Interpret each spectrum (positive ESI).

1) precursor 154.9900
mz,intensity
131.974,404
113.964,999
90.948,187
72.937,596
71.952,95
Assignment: Reads as inorganic or metal-containing ion. Confidence 0.80. tR 306 s.

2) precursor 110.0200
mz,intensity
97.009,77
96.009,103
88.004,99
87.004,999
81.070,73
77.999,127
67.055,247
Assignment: No annotation. tR 320 s.

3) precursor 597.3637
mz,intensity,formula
369.182,90,C21H25N2O4+
341.186,368,C20H25N2O3+
228.102,300,C14H14NO2+
208.061,97,C10H10NO4+
190.050,45,C10H8NO3+
181.105,109,
180.102,999,C10H14NO2+
162.054,202,C9H8NO2+
Assignment: [M+H]+ of C33H48N4O6; best candidate, uncertain: Stercobilinogen, CCC1C(=O)NC(Cc2[nH]c(Cc3[nH]c(CC4NC(=O)C(C)C4CC)c(C)c3CCC(=O)O)c(CCC(=O)O)c2C)C1C. Another ion of the same compound would help confirm this. Confidence 0.66. tR 311 s.

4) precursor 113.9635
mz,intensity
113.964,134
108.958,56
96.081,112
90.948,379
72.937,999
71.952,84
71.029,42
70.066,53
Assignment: Probably not a sample metabolite as such: iron adduct ion, FeC2H4NO+. Confidence 0.97. tR 307 s.

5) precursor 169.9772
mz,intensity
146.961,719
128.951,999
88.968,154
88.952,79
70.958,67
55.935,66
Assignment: Reads as inorganic or metal-containing ion. Confidence 0.80. tR 313 s.

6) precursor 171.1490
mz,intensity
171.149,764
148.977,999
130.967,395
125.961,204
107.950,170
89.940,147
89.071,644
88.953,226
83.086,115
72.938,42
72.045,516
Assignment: Tentative composition C9H19N2O+. tR 301 s.

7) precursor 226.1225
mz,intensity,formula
181.101,62,C14H13+
162.007,74,
143.997,49,
126.055,208,
101.060,68,
91.054,999,C7H7+
90.977,413,
84.959,52,
Assignment: Tentative composition C15H16NO+. This scan alone may not settle the call. Confidence 0.90. tR 305 s.

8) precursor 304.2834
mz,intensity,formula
304.284,999,precursor
180.102,94,
122.081,714,C4H12NO3+
118.086,64,C5H12NO2+
94.041,63,
90.977,89,
85.102,77,C6H13+
80.090,55,
74.061,264,C3H8NO+
71.086,61,C5H11+
58.066,243,C3H8N+
57.071,242,C4H9+
56.050,285,C3H6N+
Assignment: Likely formula C17H37NO3 ([M+H]+, ion C17H38NO3+). This scan alone may not settle the call. Confidence 0.74. tR 315 s.
Ranked candidates for C17H37NO3 [M+H]+: 0.41 N,N-bis(2-hydroxyethyl)tridecan-1-amine oxide, CCCCCCCCCCCCC[N+]([O-])(CCO)CCO; 0.59 none of these

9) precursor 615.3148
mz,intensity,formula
325.152,368,C17H22N2NaO3+
314.154,42,
313.152,999,
202.084,806,C10H13NNaO2+
146.058,126,C7H9NNaO+
Assignment: Likely Urobilinogen, CCC1=C(C)C(Cc2[nH]c(Cc3[nH]c(CC4NC(=O)C(C)=C4CC)c(C)c3CCC(=O)O)c(CCC(=O)O)c2C)NC1=O (C33H44N4O6, [M+Na]+). Confidence 0.73. tR 309 s.
Ranked candidates for C33H44N4O6 [M+Na]+: 0.73 Urobilinogen, CCC1=C(C)C(Cc2[nH]c(Cc3[nH]c(CC4NC(=O)C(C)=C4CC)c(C)c3CCC(=O)O)c(CCC(=O)O)c2C)NC1=O; 0.08 CCC1=C(C)C(Cc2[nH]c(Cc3[nH]c(CC4NC(=O)C(CC)=C4C)c(C)c3CCC(=O)O)c(CCC(=O)O)c2C)NC1=O; 0.19 none of these

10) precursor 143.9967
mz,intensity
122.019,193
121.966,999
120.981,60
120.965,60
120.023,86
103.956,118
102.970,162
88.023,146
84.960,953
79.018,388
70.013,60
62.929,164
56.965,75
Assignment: Reads as inorganic or metal-containing ion. This scan alone may not settle the call. Confidence 0.78. tR 302 s.

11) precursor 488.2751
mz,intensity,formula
216.921,52,
132.853,55,
123.954,46,
116.071,999,C5H10NO2+
86.096,924,C5H12N+
70.065,193,C4H8N+
Assignment: Tentative composition C26H38N3O6+. Confidence 0.88. tR 315 s.

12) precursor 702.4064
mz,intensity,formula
474.257,68,
334.185,88,
333.181,999,C18H25N2O4+
287.175,185,C17H23N2O2+
229.155,50,C11H21N2O3+
169.133,41,C9H17N2O+
158.118,60,C8H16NO2+
116.071,125,C5H10NO2+
86.097,152,C5H12N+
58.066,65,C3H8N+
Assignment: Likely formula C36H55N5O9 ([M+H]+, ion C36H56N5O9+). This scan alone may not settle the call. Confidence 0.71. tR 322 s.

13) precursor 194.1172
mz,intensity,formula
194.118,999,precursor
148.977,37,
136.047,33,
135.044,599,C8H7O2+
130.989,58,
112.979,52,
111.968,39,
71.952,133,
58.066,176,C3H8N+
Assignment: Likely formula C11H16NO2 ([M]+, ion C11H16NO2+). Confidence 0.81. tR 310 s.
Ranked candidates for C11H16NO2 [M]+: 0.48 (4-carboxyphenyl)methyl-trimethylazanium, C[N+](C)(C)Cc1ccc(C(=O)O)cc1; 0.03 (3-carboxyphenyl)methyl-trimethylazanium, C[N+](C)(C)Cc1cccc(C(=O)O)c1; 0.49 none of these

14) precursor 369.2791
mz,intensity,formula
369.279,999,precursor
337.253,62,C24H33O+
266.130,58,
227.180,58,C17H23+
199.148,221,C15H19+
187.148,75,C14H19+
161.132,289,C12H17+
159.117,259,C12H15+
147.117,203,C11H15+
145.101,256,C11H13+
133.101,92,C10H13+
131.085,55,C10H11+
119.086,106,C9H11+
115.075,176,C6H11O2+
109.101,82,C8H13+
107.085,75,C8H11+
105.070,71,C8H9+
95.086,79,C7H11+
93.070,87,C7H9+
85.029,208,C4H5O2+
81.070,231,C6H9+
67.055,55,C5H7+
Assignment: Likely formula C25H40O4 ([M+H-2H2O]+, ion C25H37O2+). Confidence 0.71. tR 315 s.

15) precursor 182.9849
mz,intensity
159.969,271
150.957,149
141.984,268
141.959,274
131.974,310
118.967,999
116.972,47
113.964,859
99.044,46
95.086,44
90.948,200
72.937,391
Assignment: Reads as inorganic or metal-containing ion. Confidence 0.80. tR 318 s.

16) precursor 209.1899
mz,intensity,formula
209.190,999,precursor
177.104,236,
163.147,69,
153.127,95,C10H17O+
149.133,100,C11H17+
149.060,135,
145.000,127,
143.997,78,
135.117,245,C10H15+
125.986,71,
125.096,111,C8H13O+
121.101,138,C9H13+
109.101,124,C8H13+
107.086,139,C8H11+
95.086,487,C7H11+
93.070,67,C7H9+
85.101,135,C6H13+
84.960,661,
83.086,142,C6H11+
81.070,340,C6H9+
67.055,103,C5H7+
57.070,84,C4H9+
Assignment: Composition C14H25O+; not identified further. Confidence 1.00. tR 320 s.
Ranked candidates for C14H26O2 [M+H-H2O]+: 0.30 2,4,7,9-Tetramethyl-5-decyne-4,7-diol, CC(C)CC(C)(O)C#CC(C)(O)CC(C)C; 0.70 none of these

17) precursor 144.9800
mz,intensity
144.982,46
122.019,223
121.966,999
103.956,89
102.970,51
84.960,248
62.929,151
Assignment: Reads as inorganic or metal-containing ion. Confidence 0.80. tR 301 s.

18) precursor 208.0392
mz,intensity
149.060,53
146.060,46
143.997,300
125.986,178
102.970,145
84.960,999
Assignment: Probably not a sample metabolite as such: calcium adduct ion, CaC7H10N3O2+. Confidence 0.80. tR 303 s.

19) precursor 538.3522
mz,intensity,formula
497.326,128,C31H45O5+
305.874,67,
298.237,67,C17H32NO3+
270.956,58,
262.807,72,
227.881,62,
167.090,83,
166.086,854,C9H12NO2+
120.081,999,C8H10N+
81.070,59,C6H9+
Assignment: Tentatively 7-oxophenylalaninolithocholic acid, CC(CCC(=O)NC(Cc1ccccc1)C(=O)O)C1CCC2C3C(=O)CC4CC(O)CCC4(C)C3CCC12C or a related isomer (C33H47NO5, [M+H]+). Likely class: Steroids and steroid derivatives. Confidence 0.51. tR 301 s.
Ranked candidates for C33H47NO5 [M+H]+: 0.10 7-oxophenylalaninolithocholic acid, CC(CCC(=O)NC(Cc1ccccc1)C(=O)O)C1CCC2C3C(=O)CC4CC(O)CCC4(C)C3CCC12C; 0.90 none of these

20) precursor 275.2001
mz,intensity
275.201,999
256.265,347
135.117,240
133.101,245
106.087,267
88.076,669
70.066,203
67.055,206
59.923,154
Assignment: Fragments with one fitting formula: 135.117 C10H15+, 133.101 C10H13+, 70.066 C4H8N+, 67.055 C5H7+. tR 314 s.

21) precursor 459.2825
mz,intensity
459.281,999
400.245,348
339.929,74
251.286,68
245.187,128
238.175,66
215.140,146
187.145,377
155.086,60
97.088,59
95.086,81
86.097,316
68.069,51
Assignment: Fragments with one fitting formula: 155.086 C12H11+, 95.086 C7H11+, 86.097 C5H12N+. tR 305 s.

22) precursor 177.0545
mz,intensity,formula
149.024,999,C8H5O3+
145.028,82,C9H5O2+
135.044,58,C8H7O2+
121.101,227,
119.050,106,C8H7O+
88.021,90,
84.991,49,
83.882,53,
Assignment: Likely Monoethyl phthalate, CCOC(=O)c1ccccc1C(=O)O (C10H10O4, [M+H-H2O]+). Confidence 0.71. tR 300 s.
Ranked candidates for C10H10O4 [M+H-H2O]+: 0.71 Monoethyl phthalate, CCOC(=O)c1ccccc1C(=O)O; 0.29 none of these

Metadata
Organism or sample type: Rattus norvegicus
MS platform: Q Exactive
Preparation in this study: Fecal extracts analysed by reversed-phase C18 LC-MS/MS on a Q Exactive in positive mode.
Treatment: prebiotic diet
Material: feces
Title: ONR Primary - Rat - fecal
Keywords: ONR, Stool, metabolomics, sleep, GNPS
